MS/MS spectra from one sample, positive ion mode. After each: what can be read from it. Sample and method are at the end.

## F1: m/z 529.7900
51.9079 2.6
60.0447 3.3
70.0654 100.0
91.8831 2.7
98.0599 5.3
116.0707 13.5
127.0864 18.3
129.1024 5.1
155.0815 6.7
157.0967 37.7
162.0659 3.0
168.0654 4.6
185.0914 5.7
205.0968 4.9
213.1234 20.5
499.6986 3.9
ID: Fragments with one fitting formula: 157.0967 C7H13N2O2+, 155.0815 C7H11N2O2+, 129.1024 C6H13N2O+, 127.0864 C6H11N2O+, 116.0707 C5H10NO2+, 98.0599 C5H8NO+, 70.0654 C4H8N+. No confident formula. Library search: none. Retention time: 56 s.

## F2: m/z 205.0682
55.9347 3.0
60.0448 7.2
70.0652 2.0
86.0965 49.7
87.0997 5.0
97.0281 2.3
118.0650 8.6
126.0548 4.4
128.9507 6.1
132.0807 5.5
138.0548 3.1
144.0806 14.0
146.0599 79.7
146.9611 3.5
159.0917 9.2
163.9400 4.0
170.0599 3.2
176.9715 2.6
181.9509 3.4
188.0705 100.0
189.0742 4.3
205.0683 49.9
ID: Fragments with one fitting formula: 159.0917 C10H11N2+, 144.0806 C10H10N+, 132.0807 C9H10N+, 60.0448 C2H6NO+. No confident formula. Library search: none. Retention time: 56 s.

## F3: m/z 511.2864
70.0654 100.0 <C4H8N+>
86.0965 3.8
98.0602 2.6
116.0713 2.5
126.0548 5.7 <C6H8NO2+>
127.0865 90.7 <C6H11N2O+>
130.0501 3.7
137.8819 2.2
147.0762 14.2 <C5H11N2O3+>
155.0815 86.1 <C7H11N2O2+>
183.1492 11.3 <C10H19N2O+>
211.1433 2.8
252.1334 35.1 <C12H18N3O3+>
260.1600 3.0
337.2232 16.3
357.2135 10.3 <C16H29N4O5+>
365.2173 13.1 <C18H29N4O4+>
366.2218 3.3
511.2869 12.2 <C23H39N6O7+ precursor>
ID: Ion C23H39N6O7+, likely [M+H]+ of C23H38N6O7; structure open. Likely class: Polypeptides. (p = 0.81). Retention time: 59 s.

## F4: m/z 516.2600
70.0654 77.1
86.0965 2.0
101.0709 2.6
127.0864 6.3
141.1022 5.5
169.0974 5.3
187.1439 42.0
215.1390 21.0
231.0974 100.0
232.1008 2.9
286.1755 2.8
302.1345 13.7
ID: Fragments with one fitting formula: 169.0974 C8H13N2O2+, 141.1022 C7H13N2O+, 127.0864 C6H11N2O+, 70.0654 C4H8N+. No confident formula. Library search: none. Retention time: 63 s.

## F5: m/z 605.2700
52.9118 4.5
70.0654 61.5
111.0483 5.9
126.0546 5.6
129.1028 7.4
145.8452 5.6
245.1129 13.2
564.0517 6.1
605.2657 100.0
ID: Fragments with one fitting formula: 129.1028 C6H13N2O+, 126.0546 C6H8NO2+, 70.0654 C4H8N+. Ranked ion formulas (unconfirmed): C30H41N2O11+ (64% of fragment height). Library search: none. Retention time: 68 s.

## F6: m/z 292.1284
60.0449 22.2 <C2H6NO+>
70.0654 43.1 <C4H8N+>
84.0808 5.8 <C5H10N+>
85.9715 2.7
86.0966 4.4 <C5H12N+>
110.0709 5.2 <C5H8N3+>
113.9639 7.7
115.0502 6.9 <C4H7N2O2+>
129.1020 14.6 <C6H13N2O+>
130.0651 4.6 <C9H8N+>
132.0805 13.3 <C9H10N+>
146.0599 6.0 <C9H8NO+>
153.1661 3.7
159.0918 6.6 <C10H11N2+>
179.9867 6.9
188.0705 100.0 <C11H10NO2+>
189.0747 4.1
205.0972 41.3 <C11H13N2O2+ (C3H5NO2 lost)>
207.9825 5.8
227.0216 6.2
233.0701 4.4
246.1239 14.1 <C13H16N3O2+ (CH2O2 lost)>
268.0496 4.9
292.1283 20.6 <C14H18N3O4+ precursor>
ID: [M+H]+ of C14H17N3O4; probably NC(CO)C(=O)NC(Cc1c[nH]c2ccccc12)C(=O)O or a near isomer. Likely class: Carboxylic acids and derivatives. (p = 0.72). Retention time: 83 s.
Structure candidates for C14H17N3O4 [M+H]+, most likely first: 72% NC(CO)C(=O)NC(Cc1c[nH]c2ccccc12)C(=O)O; 28% none of these

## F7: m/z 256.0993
57.0704 4.3 <C4H9+>
70.0654 21.2 <C4H8N+>
73.0880 3.5
81.0701 4.3 <C6H9+>
84.0445 26.2 <C4H6NO+>
84.0807 4.1 <C5H10N+>
84.9598 5.8
86.0965 20.1 <C5H12N+>
91.0543 100.0 <C7H7+>
105.0698 65.6 <C8H9+>
107.0491 18.3 <C7H7O+>
117.0698 53.2 <C9H9+>
121.9887 4.2
122.0270 27.0 <C3H8NO2S+>
127.0868 5.1
130.0499 17.1 <C5H8NO3+>
135.0804 18.7 <C9H11O+>
140.0676 8.2
155.0818 16.7
232.9287 9.2
ID: Ion C12H18NO3S+, likely [M+H]+ of C12H17NO3S; structure open. (p = 0.89). Retention time: 86 s.
Structure candidates for C12H17NO3S [M+H]+, most likely first: 16% NC(CSC(CCO)c1ccccc1)C(=O)O (in silico); 84% none of these

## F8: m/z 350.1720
70.0655 39.9 <C4H8N+>
86.0960 10.7 <C5H12N+>
116.0706 100.0 <C5H10NO2+>
120.0810 35.9 <C8H10N+>
162.0912 7.0 <C10H12NO+>
203.1032 17.4 <C8H15N2O4+>
207.1123 24.7 <C11H15N2O2+>
342.9076 4.6
ID: [M+H]+ of C17H23N3O5; probably Ser-Phe-Pro, NC(CO)C(=O)NC(Cc1ccccc1)C(=O)N1CCCC1C(=O)O or a near isomer. Likely class: Carboxylic acids and derivatives. (p = 0.72). Retention time: 95 s.
Structure candidates for C17H23N3O5 [M+H]+, most likely first: 72% Ser-Phe-Pro, NC(CO)C(=O)NC(Cc1ccccc1)C(=O)N1CCCC1C(=O)O; 28% none of these

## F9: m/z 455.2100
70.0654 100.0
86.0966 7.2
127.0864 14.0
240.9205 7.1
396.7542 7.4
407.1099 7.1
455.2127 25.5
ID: Fragments with one fitting formula: 127.0864 C6H11N2O+, 86.0966 C5H12N+, 70.0654 C4H8N+. No confident formula. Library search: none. Retention time: 97 s.

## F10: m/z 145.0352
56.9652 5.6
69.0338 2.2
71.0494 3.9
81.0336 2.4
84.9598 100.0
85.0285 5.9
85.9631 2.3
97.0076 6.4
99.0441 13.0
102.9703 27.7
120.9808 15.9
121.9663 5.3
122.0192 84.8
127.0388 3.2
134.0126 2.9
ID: Fragments with one fitting formula: 99.0441 C5H7O2+, 85.0285 C4H5O2+. No confident formula. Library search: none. Retention time: 102 s.

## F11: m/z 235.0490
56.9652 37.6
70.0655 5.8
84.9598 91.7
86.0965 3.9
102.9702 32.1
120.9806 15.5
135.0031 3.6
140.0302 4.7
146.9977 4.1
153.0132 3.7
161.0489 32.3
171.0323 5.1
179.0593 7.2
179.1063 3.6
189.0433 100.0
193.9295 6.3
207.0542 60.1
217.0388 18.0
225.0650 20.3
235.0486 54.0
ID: Likely calcium adduct ion: CaC7H15O6+. (p = 0.77). Retention time: 103 s.

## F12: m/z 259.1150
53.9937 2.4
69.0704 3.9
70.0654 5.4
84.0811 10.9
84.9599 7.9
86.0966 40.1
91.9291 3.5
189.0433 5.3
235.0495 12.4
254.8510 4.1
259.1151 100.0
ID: Fragments with one fitting formula: 86.0966 C5H12N+, 84.0811 C5H10N+, 70.0654 C4H8N+, 69.0704 C5H9+. No confident formula. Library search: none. Retention time: 106 s.

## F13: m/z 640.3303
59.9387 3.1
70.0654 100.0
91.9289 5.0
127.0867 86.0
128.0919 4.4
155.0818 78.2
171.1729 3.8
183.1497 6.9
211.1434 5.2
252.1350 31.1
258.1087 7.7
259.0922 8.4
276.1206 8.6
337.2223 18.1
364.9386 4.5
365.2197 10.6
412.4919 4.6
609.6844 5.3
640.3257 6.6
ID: Fragments with one fitting formula: 155.0818 C7H11N2O2+, 127.0867 C6H11N2O+, 70.0654 C4H8N+. No confident formula. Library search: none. Retention time: 111 s.

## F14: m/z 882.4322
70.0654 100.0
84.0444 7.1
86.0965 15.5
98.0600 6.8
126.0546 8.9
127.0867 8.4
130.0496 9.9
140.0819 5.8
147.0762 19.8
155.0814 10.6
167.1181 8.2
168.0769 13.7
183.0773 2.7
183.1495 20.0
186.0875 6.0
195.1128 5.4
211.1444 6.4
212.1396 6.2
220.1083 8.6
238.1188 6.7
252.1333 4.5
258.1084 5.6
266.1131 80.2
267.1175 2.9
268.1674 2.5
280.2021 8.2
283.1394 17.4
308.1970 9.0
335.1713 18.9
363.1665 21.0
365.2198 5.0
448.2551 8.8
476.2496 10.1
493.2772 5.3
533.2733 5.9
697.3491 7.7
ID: Fragments with one fitting formula: 168.0769 C7H10N3O2+, 167.1181 C9H15N2O+, 155.0814 C7H11N2O2+, 147.0762 C5H11N2O3+, 140.0819 C6H10N3O+, 130.0496 C5H8NO3+, 127.0867 C6H11N2O+, 126.0546 C6H8NO2+, 98.0600 C5H8NO+, 86.0965 C5H12N+, 84.0444 C4H6NO+, 70.0654 C4H8N+. No confident formula. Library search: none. Retention time: 129 s.

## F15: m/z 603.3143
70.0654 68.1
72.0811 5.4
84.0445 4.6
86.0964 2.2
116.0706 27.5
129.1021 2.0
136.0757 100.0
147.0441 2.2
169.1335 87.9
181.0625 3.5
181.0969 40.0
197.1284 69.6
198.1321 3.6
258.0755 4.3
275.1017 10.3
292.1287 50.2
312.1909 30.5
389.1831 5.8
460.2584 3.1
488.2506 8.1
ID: Fragments with one fitting formula: 169.1335 C9H17N2O+, 136.0757 C8H10NO+, 116.0706 C5H10NO2+, 72.0811 C4H10N+, 70.0654 C4H8N+. No confident formula. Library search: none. Retention time: 147 s.

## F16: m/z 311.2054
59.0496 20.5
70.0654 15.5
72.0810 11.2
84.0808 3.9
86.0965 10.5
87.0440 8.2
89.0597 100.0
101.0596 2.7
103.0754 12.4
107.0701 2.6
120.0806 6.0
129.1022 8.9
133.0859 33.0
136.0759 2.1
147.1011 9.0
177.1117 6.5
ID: Fragments with one fitting formula: 133.0859 C6H13O3+, 129.1022 C6H13N2O+, 103.0754 C5H11O2+, 89.0597 C4H9O2+, 87.0440 C4H7O2+, 86.0965 C5H12N+, 72.0810 C4H10N+, 70.0654 C4H8N+, 59.0496 C3H7O+. No confident formula. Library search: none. Retention time: 157 s.

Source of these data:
Sample origin: Homo sapiens
MS platform: Q Exactive
Preparation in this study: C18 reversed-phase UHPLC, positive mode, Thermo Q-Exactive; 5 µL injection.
Time: waking
Method: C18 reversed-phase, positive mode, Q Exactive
Study: SEED - - part 1 Jan 2018
MassIVE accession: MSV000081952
